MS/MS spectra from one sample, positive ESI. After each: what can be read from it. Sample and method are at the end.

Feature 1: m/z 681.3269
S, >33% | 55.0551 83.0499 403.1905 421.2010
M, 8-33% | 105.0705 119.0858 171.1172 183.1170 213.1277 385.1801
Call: Fragments with one fitting formula: 171.1172 C13H15+, 119.0858 C9H11+, 105.0705 C8H9+, 83.0499 C5H7O+. Energy setting: 27.5.

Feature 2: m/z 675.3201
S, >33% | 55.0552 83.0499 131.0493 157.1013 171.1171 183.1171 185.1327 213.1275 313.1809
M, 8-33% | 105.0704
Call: Formula candidates: C36H51O10S+, score 0.10. Fragments with one fitting formula: 171.1171 C13H15+, 157.1013 C12H13+, 105.0704 C8H9+, 83.0499 C5H7O+. Energy setting: 27.5.

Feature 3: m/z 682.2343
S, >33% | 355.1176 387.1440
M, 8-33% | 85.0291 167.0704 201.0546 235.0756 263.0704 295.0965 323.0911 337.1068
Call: C31H40NO16+; most likely C31H36O16 as [M+NH4]+. No structure assigned. Confidence 0.83. Energy setting: 27.5.
Fragment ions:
85.0291 C4H5O2+
167.0704 C9H11O3+
201.0546 C12H9O3+
235.0756 C16H11O2+
263.0704 C17H11O3+
295.0965 C18H15O4+
355.1176 C20H19O6+
387.1440 C21H23O7+

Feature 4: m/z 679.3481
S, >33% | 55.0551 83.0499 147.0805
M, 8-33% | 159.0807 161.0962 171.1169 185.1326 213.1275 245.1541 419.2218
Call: C39H51O10+; most likely C39H50O10 as [M+H]+. No structure assigned. Confidence 0.83. Energy setting: 27.5.
Fragment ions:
55.0551 C4H7+
83.0499 C5H7O+
147.0805 C10H11O+
159.0807 C11H11O+
161.0962 C11H13O+
171.1169 C13H15+
185.1326 C14H17+
213.1275 C15H17O+
245.1541 C16H21O2+
419.2218 C27H31O4+

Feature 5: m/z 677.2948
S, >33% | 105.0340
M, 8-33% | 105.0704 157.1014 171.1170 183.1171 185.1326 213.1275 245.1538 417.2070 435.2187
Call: Formula candidates: C38H45O11+, score 0.45. Fragments with one fitting formula: 171.1170 C13H15+, 157.1014 C12H13+, 105.0704 C8H9+. Energy setting: 27.5.

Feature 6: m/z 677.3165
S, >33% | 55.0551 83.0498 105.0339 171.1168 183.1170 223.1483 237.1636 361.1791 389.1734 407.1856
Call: Fragments with one fitting formula: 171.1168 C13H15+, 83.0498 C5H7O+. Energy setting: 27.5.

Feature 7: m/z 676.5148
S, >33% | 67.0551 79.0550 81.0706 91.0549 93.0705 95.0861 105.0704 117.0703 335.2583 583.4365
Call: Ion formula probably C40H70NO7+. Confidence 0.84. Energy setting: 27.5.
Fragment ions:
67.0551 C5H7+
79.0550 C6H7+
81.0706 C6H9+
91.0549 C7H7+
93.0705 C7H9+
95.0861 C7H11+
105.0704 C8H9+
117.0703 C9H9+
335.2583 C21H35O3+
583.4365 C37H59O5+ (loss of C3H11NO2)

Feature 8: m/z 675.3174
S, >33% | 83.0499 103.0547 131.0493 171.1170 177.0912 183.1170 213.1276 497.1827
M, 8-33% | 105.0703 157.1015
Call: C39H47O10+; most likely C39H46O10 as [M+H]+. No structure assigned. Confidence 0.75. Energy setting: 27.5.
Fragment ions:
83.0499 C5H7O+
103.0547 C8H7+
105.0703 C8H9+
131.0493 C9H7O+
157.1015 C12H13+
171.1170 C13H15+
177.0912 C11H13O2+
183.1170 C14H15+
213.1276 C15H17O+
497.1827 C27H29O9+

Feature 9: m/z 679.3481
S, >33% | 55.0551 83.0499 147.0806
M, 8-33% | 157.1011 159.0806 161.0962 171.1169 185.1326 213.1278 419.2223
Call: C39H51O10+; most likely C39H50O10 as [M+H]+. No structure assigned. Confidence 0.83. Energy setting: 27.5.
Fragment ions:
55.0551 C4H7+
83.0499 C5H7O+
147.0806 C10H11O+
157.1011 C12H13+
159.0806 C11H11O+
161.0962 C11H13O+
171.1169 C13H15+
185.1326 C14H17+
213.1278 C15H17O+
419.2223 C27H31O4+

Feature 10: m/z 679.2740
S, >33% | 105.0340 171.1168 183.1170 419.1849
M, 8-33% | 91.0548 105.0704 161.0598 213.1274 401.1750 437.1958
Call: Fragments with one fitting formula: 171.1168 C13H15+, 105.0704 C8H9+, 91.0548 C7H7+. Possible markers: 91.0548 (benzyl or tropylium). Energy setting: 27.5.

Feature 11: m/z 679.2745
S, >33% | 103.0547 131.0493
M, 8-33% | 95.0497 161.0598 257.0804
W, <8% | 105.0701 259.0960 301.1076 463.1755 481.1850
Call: C37H43O12+; most likely C37H42O12 as [M+H]+. No structure assigned. Confidence 0.77. Energy setting: 27.5.
Fragment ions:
95.0497 C6H7O+
103.0547 C8H7+
105.0701 C8H9+
131.0493 C9H7O+
161.0598 C10H9O2+
301.1076 C17H17O5+
463.1755 C27H27O7+

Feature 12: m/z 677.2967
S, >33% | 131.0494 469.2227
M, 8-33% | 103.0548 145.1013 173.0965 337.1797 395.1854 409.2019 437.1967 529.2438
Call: C38H45O11+; most likely C38H44O11 as [M+H]+. No structure assigned. Likely class: Prenol lipids. Confidence 0.72. Energy setting: 27.5.
Fragment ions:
103.0548 C8H7+
131.0494 C9H7O+
145.1013 C11H13+
173.0965 C12H13O+
337.1797 C22H25O3+
395.1854 C24H27O5+
409.2019 C25H29O5+
437.1967 C26H29O6+
469.2227 C27H33O7+
529.2438 C29H37O9+

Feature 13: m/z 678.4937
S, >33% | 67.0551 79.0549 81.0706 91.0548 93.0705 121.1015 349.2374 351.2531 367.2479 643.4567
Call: Precursor loses H2O + NH3 to 643.4567. Fragments with one fitting formula: 121.1015 C9H13+, 93.0705 C7H9+, 91.0548 C7H7+, 81.0706 C6H9+, 79.0549 C6H7+. Possible markers: 91.0548 (benzyl or tropylium). Energy setting: 27.5.

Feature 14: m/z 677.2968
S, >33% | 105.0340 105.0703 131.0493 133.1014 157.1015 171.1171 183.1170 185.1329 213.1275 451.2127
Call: Ion formula probably C38H45O11+. Confidence 0.59. Energy setting: 27.5.
Fragment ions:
105.0340 C7H5O+
105.0703 C8H9+
131.0493 C9H7O+
133.1014 C10H13+
157.1015 C12H13+
171.1171 C13H15+
183.1170 C14H15+
185.1329 C14H17+
213.1275 C15H17O+
451.2127 C27H31O6+

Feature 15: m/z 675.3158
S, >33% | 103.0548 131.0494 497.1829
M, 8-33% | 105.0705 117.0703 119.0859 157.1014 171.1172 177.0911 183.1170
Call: C39H47O10+; most likely C39H46O10 as [M+H]+. No structure assigned. Confidence 0.74. Energy setting: 27.5.
Fragment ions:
103.0548 C8H7+
105.0705 C8H9+
117.0703 C9H9+
119.0859 C9H11+
131.0494 C9H7O+
157.1014 C12H13+
171.1172 C13H15+
177.0911 C11H13O2+
183.1170 C14H15+
497.1829 C27H29O9+

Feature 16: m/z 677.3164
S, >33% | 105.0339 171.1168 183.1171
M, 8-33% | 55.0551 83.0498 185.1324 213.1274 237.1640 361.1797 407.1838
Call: Fragments with one fitting formula: 171.1168 C13H15+, 83.0498 C5H7O+. Energy setting: 27.5.

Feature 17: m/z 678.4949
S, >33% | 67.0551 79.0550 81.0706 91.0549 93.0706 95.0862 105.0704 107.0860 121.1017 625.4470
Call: Fragments with one fitting formula: 121.1017 C9H13+, 107.0860 C8H11+, 105.0704 C8H9+, 95.0862 C7H11+, 93.0706 C7H9+, 91.0549 C7H7+, 81.0706 C6H9+, 79.0550 C6H7+. Possible markers: 91.0549 (benzyl or tropylium). Energy setting: 27.5.

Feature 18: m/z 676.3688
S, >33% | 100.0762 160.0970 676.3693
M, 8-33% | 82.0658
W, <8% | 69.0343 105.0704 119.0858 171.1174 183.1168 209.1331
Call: Ion formula probably C36H54NO11+. Confidence 0.65. Energy setting: 27.5.
Fragment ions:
82.0658 C5H8N+
100.0762 C5H10NO+
160.0970 C7H14NO3+
676.3693 C36H54NO11+ (precursor)

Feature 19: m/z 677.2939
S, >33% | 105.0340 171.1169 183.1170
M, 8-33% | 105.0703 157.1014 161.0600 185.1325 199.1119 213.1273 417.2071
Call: Formula candidates: C36H46NaO11+, score 0.30. Fragments with one fitting formula: 171.1169 C13H15+, 157.1014 C12H13+, 105.0703 C8H9+. Energy setting: 27.5.

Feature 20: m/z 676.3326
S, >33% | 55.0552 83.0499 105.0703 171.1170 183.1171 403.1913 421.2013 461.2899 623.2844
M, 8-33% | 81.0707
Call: Ion formula probably C35H50NO12+. Confidence 0.75. Energy setting: 27.5.
Fragment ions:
55.0552 C4H7+
81.0707 C6H9+
83.0499 C5H7O+
105.0703 C8H9+
171.1170 C13H15+
183.1171 C14H15+
421.2013 C26H29O5+
461.2899 C27H41O6+

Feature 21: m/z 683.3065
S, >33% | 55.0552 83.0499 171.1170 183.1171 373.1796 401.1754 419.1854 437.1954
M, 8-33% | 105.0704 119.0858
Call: C37H47O12+; most likely C37H46O12 as [M+H]+. No structure assigned. Confidence 0.80. Energy setting: 27.5.
Fragment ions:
55.0552 C4H7+
83.0499 C5H7O+
105.0704 C8H9+
119.0858 C9H11+
171.1170 C13H15+
183.1171 C14H15+
373.1796 C25H25O3+
401.1754 C26H25O4+
419.1854 C26H27O5+

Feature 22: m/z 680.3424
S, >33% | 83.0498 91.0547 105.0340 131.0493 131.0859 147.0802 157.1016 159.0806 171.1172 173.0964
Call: Fragments with one fitting formula: 171.1172 C13H15+, 157.1016 C12H13+, 131.0859 C10H11+, 91.0547 C7H7+, 83.0498 C5H7O+. Possible markers: 91.0547 (benzyl or tropylium). Energy setting: 27.5.

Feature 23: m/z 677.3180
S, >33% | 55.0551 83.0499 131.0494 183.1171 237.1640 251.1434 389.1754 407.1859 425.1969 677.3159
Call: Formula candidates: C35H49O13+, score 0.38. Fragments with one fitting formula: 83.0499 C5H7O+. Energy setting: 27.5.

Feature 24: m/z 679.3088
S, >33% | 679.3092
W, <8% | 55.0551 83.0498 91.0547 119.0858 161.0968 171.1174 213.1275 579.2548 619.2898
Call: Formula candidates: C33H47N2O13+, score 0.14. Precursor loses C2H4O2 to 619.2898. Fragments with one fitting formula: 171.1174 C13H15+, 119.0858 C9H11+, 91.0547 C7H7+, 83.0498 C5H7O+. Possible markers: 91.0547 (benzyl or tropylium). Energy setting: 27.5.

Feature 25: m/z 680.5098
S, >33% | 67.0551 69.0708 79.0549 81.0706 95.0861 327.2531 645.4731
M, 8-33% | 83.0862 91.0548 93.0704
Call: Ion formula probably C39H70NO8+. Confidence 0.63. Energy setting: 27.5.
Fragment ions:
67.0551 C5H7+
69.0708 C5H9+
79.0549 C6H7+
81.0706 C6H9+
83.0862 C6H11+
91.0548 C7H7+
93.0704 C7H9+
95.0861 C7H11+
327.2531 C19H35O4+
645.4731 C39H65O7+ (loss of H2O + NH3)

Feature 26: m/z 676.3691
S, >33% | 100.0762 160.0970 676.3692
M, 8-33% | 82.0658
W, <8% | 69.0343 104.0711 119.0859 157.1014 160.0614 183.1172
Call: Ion formula probably C36H54NO11+. Confidence 0.65. Energy setting: 27.5.
Fragment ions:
82.0658 C5H8N+
100.0762 C5H10NO+
160.0970 C7H14NO3+
676.3692 C36H54NO11+ (precursor)

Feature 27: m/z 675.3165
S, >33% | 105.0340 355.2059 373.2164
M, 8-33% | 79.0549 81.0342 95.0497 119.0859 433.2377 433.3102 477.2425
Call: Ion formula probably C39H47O10+. Confidence 0.60. Energy setting: 27.5.
Fragment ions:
79.0549 C6H7+
81.0342 C5H5O+
95.0497 C6H7O+
105.0340 C7H5O+
119.0859 C9H11+
355.2059 C26H27O+
373.2164 C26H29O2+
433.2377 C28H33O4+
433.3102 C30H41O2+
477.2425 C33H33O3+

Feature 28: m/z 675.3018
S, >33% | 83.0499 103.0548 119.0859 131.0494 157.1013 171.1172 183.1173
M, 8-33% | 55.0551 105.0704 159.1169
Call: C35H47O13+; most likely C35H46O13 as [M+H]+. No structure assigned. Confidence 0.89. Energy setting: 27.5.
Fragment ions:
55.0551 C4H7+
83.0499 C5H7O+
103.0548 C8H7+
105.0704 C8H9+
119.0859 C9H11+
131.0494 C9H7O+
157.1013 C12H13+
159.1169 C12H15+
171.1172 C13H15+
183.1173 C14H15+

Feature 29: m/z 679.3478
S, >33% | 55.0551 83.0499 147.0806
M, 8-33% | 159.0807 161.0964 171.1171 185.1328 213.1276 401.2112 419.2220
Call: C39H51O10+; most likely C39H50O10 as [M+H]+. No structure assigned. Confidence 0.83. Energy setting: 27.5.
Fragment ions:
55.0551 C4H7+
83.0499 C5H7O+
147.0806 C10H11O+
159.0807 C11H11O+
161.0964 C11H13O+
171.1171 C13H15+
185.1328 C14H17+
213.1276 C15H17O+
401.2112 C27H29O3+
419.2220 C27H31O4+

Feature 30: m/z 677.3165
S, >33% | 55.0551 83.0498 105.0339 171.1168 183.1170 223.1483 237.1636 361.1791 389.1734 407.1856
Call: Fragments with one fitting formula: 171.1168 C13H15+, 83.0498 C5H7O+. Energy setting: 27.5.

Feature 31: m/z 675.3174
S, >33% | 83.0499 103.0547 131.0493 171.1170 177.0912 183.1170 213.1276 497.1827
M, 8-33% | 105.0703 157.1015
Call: C39H47O10+; most likely C39H46O10 as [M+H]+. No structure assigned. Confidence 0.75. Energy setting: 27.5.
Fragment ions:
83.0499 C5H7O+
103.0547 C8H7+
105.0703 C8H9+
131.0493 C9H7O+
157.1015 C12H13+
171.1170 C13H15+
177.0912 C11H13O2+
183.1170 C14H15+
213.1276 C15H17O+
497.1827 C27H29O9+

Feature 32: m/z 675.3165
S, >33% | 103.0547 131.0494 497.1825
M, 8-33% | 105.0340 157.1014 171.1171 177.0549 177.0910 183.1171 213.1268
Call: C39H47O10+; most likely C39H46O10 as [M+H]+. No structure assigned. Confidence 0.74. Energy setting: 27.5.
Fragment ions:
103.0547 C8H7+
105.0340 C7H5O+
131.0494 C9H7O+
157.1014 C12H13+
171.1171 C13H15+
177.0549 C10H9O3+
177.0910 C11H13O2+
183.1171 C14H15+
497.1825 C27H29O9+

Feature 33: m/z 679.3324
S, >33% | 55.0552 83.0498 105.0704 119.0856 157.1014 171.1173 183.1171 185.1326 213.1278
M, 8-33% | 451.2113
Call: C35H51O13+; most likely C35H50O13 as [M+H]+. No structure assigned. Confidence 0.90. Energy setting: 27.5.
Fragment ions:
55.0552 C4H7+
83.0498 C5H7O+
105.0704 C8H9+
119.0856 C9H11+
157.1014 C12H13+
171.1173 C13H15+
183.1171 C14H15+
185.1326 C14H17+
213.1278 C15H17O+

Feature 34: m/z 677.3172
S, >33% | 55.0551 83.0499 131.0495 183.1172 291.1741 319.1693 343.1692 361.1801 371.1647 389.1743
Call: Ion formula probably C35H49O13+. Confidence 0.58. Energy setting: 27.5.
Fragment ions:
55.0551 C4H7+
83.0499 C5H7O+
131.0495 C9H7O+
183.1172 C14H15+
319.1693 C22H23O2+
343.1692 C24H23O2+
361.1801 C24H25O3+
371.1647 C25H23O3+

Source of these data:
Study organism: Melia azedarach
Instrument: Q Exactive
Data set: Reference metabolome of Melia azedarach, several tissues, redundant spectra removed
